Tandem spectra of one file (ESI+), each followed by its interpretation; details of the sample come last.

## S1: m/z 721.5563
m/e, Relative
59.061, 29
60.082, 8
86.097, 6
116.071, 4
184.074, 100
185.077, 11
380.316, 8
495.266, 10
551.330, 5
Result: C39H79NO8P+; most likely C39H78NO8P as [M+H]+. No structure assigned. Likely class: Glycerophospholipids. The selected precursor is its M+1 isotope peak. Retention time: 8.1 min.

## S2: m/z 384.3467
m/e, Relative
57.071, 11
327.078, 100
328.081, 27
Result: The ion is C23H46NO3+. A better scan would help confirm this. Some main peaks are unassigned, so the spectrum may be mixed. Retention time: 8.1 min.

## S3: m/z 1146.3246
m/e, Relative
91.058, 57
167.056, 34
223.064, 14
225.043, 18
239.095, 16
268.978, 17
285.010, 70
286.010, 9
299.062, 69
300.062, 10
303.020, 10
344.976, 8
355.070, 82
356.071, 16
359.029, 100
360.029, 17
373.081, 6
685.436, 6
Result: Likely siloxane background ion. Retention time: 8.2 min.

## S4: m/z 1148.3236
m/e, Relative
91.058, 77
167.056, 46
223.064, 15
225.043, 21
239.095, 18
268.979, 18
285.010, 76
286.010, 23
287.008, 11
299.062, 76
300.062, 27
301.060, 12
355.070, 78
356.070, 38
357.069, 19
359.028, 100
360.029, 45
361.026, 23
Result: Likely siloxane background ion. Retention time: 8.2 min.

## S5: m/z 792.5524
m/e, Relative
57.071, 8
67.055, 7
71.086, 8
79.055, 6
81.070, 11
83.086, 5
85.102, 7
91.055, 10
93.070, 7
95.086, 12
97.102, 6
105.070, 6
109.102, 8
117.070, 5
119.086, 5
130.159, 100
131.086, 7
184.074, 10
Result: A weak lead: PE 40:6, C45H78NO8P, [M+H]+. Retention time: 8.2 min.
Fragment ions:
m/z 184.074 C5H15NO4P+
m/z 131.086 C10H11+
m/z 130.159 C8H20N+
m/z 119.086 C9H11+
m/z 117.070 C9H9+
m/z 109.102 C8H13+
m/z 105.070 C8H9+
m/z 97.102 C7H13+
m/z 95.086 C7H11+
m/z 93.070 C7H9+
m/z 91.055 C7H7+
m/z 85.102 C6H13+
m/z 83.086 C6H11+
m/z 81.070 C6H9+
m/z 79.055 C6H7+
m/z 71.086 C5H11+
m/z 67.055 C5H7+
m/z 57.071 C4H9+

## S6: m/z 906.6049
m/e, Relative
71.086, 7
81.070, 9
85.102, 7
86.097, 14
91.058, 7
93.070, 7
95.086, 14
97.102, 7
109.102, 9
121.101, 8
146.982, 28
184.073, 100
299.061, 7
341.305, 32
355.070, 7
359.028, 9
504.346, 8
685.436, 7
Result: Small ions: 121.101 C9H13+, 109.102 C8H13+, 97.102 C7H13+, 95.086 C7H11+, 93.070 C7H9+, 86.097 C5H12N+, 85.102 C6H13+, 81.070 C6H9+, 71.086 C5H11+. Retention time: 8.2 min.

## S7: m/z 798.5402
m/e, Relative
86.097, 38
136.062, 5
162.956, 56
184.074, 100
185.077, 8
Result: C42H82KNO8P+; most likely C42H82NO8P as [M+K]+. No structure assigned. Likely class: Glycerophospholipids. A better scan would help confirm this. Retention time: 8.2 min.
Fragment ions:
m/z 162.956 C2H5KO4P+
m/z 136.062 C4H10NO4+
m/z 86.097 C5H12N+

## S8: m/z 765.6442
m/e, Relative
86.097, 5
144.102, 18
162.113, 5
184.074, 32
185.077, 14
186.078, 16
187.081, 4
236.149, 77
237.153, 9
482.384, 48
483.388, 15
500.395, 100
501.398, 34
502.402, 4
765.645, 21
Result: Small ions: 144.102 C7H14NO2+, 86.097 C5H12N+. Retention time: 8.2 min.

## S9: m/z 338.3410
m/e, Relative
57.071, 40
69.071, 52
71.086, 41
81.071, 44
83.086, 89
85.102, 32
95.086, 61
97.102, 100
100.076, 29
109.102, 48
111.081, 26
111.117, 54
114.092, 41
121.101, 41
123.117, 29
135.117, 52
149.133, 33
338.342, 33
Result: A weak lead: FA 22:1 amide, C22H43NO, [M+H]+. Retention time: 8.2 min.
Fragment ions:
m/z 338.342 precursor
m/z 149.133 C11H17+
m/z 135.117 C10H15+
m/z 121.101 C9H13+
m/z 114.092 C6H12NO+
m/z 111.117 C8H15+
m/z 111.081 C7H11O+
m/z 109.102 C8H13+
m/z 100.076 C5H10NO+
m/z 97.102 C7H13+
m/z 95.086 C7H11+
m/z 85.102 C6H13+
m/z 83.086 C6H11+
m/z 81.071 C6H9+
m/z 71.086 C5H11+
m/z 69.071 C5H9+
m/z 57.071 C4H9+

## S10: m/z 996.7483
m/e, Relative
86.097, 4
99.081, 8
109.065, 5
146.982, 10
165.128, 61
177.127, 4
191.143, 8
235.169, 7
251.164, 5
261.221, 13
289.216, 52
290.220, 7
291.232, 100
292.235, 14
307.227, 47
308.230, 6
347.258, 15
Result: Small ions: 165.128 C11H17O+, 109.065 C7H9O+, 99.081 C6H11O+. Retention time: 8.2 min.

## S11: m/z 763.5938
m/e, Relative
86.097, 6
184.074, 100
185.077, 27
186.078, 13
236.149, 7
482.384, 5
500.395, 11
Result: Tentative composition C41H84N2O8P+. Retention time: 8.3 min.
Fragment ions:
m/z 482.384 C28H52NO5+
m/z 236.149 C10H22NO5+
m/z 184.074 C5H15NO4P+
m/z 86.097 C5H12N+

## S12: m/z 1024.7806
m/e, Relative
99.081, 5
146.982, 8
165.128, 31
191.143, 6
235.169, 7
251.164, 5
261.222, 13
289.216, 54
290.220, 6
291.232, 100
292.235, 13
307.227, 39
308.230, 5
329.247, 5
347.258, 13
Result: Small ions: 165.128 C11H17O+, 99.081 C6H11O+. Retention time: 8.3 min.

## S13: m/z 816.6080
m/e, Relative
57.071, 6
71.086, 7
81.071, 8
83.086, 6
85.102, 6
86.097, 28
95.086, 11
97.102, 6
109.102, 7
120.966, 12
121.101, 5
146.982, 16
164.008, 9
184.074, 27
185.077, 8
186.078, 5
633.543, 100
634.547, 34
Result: Small ions: 109.102 C8H13+, 97.102 C7H13+, 95.086 C7H11+, 86.097 C5H12N+, 85.102 C6H13+, 83.086 C6H11+, 81.071 C6H9+, 71.086 C5H11+. Retention time: 8.3 min.

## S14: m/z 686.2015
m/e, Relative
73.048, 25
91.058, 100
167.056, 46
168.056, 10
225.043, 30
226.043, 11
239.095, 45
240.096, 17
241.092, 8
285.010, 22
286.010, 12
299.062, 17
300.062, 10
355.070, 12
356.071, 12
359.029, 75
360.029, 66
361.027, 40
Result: Small ions: 168.056 C10H6N3+. Retention time: 8.3 min.

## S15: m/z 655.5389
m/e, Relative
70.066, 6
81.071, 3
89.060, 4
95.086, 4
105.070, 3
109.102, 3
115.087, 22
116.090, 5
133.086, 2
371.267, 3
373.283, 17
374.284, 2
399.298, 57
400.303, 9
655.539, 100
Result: Tentative composition C39H72N2NaO4+. Retention time: 8.4 min.
Fragment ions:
m/z 655.539 precursor
m/z 399.298 C23H40N2NaO2+
m/z 373.283 C21H38N2NaO2+
m/z 371.267 C21H36N2NaO2+
m/z 115.087 C5H11N2O+
m/z 109.102 C8H13+
m/z 105.070 C8H9+
m/z 95.086 C7H11+
m/z 81.071 C6H9+
m/z 70.066 C4H8N+

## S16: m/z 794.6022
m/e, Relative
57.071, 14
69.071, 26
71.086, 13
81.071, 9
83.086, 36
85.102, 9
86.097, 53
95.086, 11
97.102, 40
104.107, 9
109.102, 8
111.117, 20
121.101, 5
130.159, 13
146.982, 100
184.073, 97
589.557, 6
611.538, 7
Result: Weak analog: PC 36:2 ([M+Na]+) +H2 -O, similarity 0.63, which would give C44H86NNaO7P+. Small ions: 130.159 C8H20N+, 121.101 C9H13+, 111.117 C8H15+, 109.102 C8H13+, 104.107 C5H14NO+, 97.102 C7H13+, 95.086 C7H11+, 86.097 C5H12N+, 85.102 C6H13+, 83.086 C6H11+, 81.071 C6H9+, 71.086 C5H11+, 69.071 C5H9+. Retention time: 8.4 min.

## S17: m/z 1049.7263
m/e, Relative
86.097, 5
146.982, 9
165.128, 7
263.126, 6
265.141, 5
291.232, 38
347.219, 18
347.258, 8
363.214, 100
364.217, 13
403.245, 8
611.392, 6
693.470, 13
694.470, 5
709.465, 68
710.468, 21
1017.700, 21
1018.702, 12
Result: Small ions: 165.128 C11H17O+, 86.097 C5H12N+. Retention time: 8.4 min.

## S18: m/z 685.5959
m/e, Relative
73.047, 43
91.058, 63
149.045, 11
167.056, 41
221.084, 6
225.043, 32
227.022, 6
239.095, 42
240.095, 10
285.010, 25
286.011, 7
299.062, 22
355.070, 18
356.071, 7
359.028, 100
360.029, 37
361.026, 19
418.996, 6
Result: Likely siloxane background ion. Retention time: 8.4 min.

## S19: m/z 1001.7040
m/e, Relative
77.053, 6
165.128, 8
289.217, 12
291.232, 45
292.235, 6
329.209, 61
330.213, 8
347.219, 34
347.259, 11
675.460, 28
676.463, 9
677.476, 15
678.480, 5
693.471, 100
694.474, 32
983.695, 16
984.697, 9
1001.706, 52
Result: Mass differences fit H2O to 983.695. Small ions: 165.128 C11H17O+. Retention time: 8.5 min.

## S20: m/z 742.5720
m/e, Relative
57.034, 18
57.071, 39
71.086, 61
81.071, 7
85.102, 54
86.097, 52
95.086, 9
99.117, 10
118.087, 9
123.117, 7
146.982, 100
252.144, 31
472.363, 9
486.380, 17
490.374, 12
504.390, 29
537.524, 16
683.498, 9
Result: C40H82NNaO7P+; most likely C40H82NO7P as [M+Na]+. No structure assigned. Likely class: Glycerophospholipids. Retention time: 8.5 min.
Fragment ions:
m/z 537.524 C35H69O3+
m/z 146.982 C2H5NaO4P+
m/z 118.087 C5H12NO2+
m/z 99.117 C7H15+
m/z 95.086 C7H11+
m/z 86.097 C5H12N+
m/z 85.102 C6H13+
m/z 81.071 C6H9+
m/z 71.086 C5H11+
m/z 57.071 C4H9+
m/z 57.034 C3H5O+

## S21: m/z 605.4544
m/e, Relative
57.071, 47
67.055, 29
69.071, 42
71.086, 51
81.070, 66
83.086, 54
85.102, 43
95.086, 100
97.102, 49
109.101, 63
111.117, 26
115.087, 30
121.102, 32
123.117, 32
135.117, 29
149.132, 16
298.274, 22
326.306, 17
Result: Tentative composition C35H66KO5+. Retention time: 8.5 min.
Fragment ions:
m/z 149.132 C11H17+
m/z 135.117 C10H15+
m/z 121.102 C9H13+
m/z 111.117 C8H15+
m/z 109.101 C8H13+
m/z 97.102 C7H13+
m/z 95.086 C7H11+
m/z 85.102 C6H13+
m/z 83.086 C6H11+
m/z 81.070 C6H9+
m/z 71.086 C5H11+
m/z 69.071 C5H9+
m/z 67.055 C5H7+
m/z 57.071 C4H9+

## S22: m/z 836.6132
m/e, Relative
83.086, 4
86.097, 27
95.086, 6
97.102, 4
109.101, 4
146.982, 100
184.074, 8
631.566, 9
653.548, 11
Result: C46H88NNaO8P+; most likely C46H88NO8P as [M+Na]+. No structure assigned. Retention time: 8.5 min.
Fragment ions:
m/z 146.982 C2H5NaO4P+
m/z 109.101 C8H13+
m/z 97.102 C7H13+
m/z 95.086 C7H11+
m/z 86.097 C5H12N+
m/z 83.086 C6H11+

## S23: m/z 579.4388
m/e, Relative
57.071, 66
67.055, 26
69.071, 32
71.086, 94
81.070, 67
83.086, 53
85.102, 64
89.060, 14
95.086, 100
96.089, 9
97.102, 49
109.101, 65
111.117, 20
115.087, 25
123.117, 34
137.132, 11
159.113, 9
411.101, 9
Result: A weak lead: LPA 28:0, C31H63O7P, [M+H]+. Retention time: 8.5 min.
Fragment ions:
m/z 137.132 C10H17+
m/z 111.117 C8H15+
m/z 109.101 C8H13+
m/z 97.102 C7H13+
m/z 95.086 C7H11+
m/z 85.102 C6H13+
m/z 83.086 C6H11+
m/z 81.070 C6H9+
m/z 71.086 C5H11+
m/z 69.071 C5H9+
m/z 67.055 C5H7+
m/z 57.071 C4H9+

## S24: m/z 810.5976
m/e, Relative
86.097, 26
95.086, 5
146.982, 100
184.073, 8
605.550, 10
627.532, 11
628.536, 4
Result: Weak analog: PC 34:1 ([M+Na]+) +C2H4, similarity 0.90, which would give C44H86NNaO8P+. Small ions: 86.097 C5H12N+. Retention time: 8.5 min.

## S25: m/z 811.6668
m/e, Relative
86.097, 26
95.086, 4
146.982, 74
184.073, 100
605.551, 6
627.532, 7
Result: Likely the lipid SM 42:3;O2 (C47H91N2O6P, [M+H]+). Retention time: 8.6 min.
Fragment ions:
m/z 184.073 C5H15NO4P+
m/z 95.086 C7H11+
m/z 86.097 C5H12N+

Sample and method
Sample origin: Mus musculus
Acquired on: Q Exactive Plus
Study design: Neuro-2a cells were exposed to the neonicotinoids imidacloprid and acetamiprid at two doses, alongside untreated controls. Non-targeted lipidomics and metabolomics were used to assess changes in cellular profiles.
Strain: Neuro-2a
Treatment: acetamiprid
Material: cells
Study: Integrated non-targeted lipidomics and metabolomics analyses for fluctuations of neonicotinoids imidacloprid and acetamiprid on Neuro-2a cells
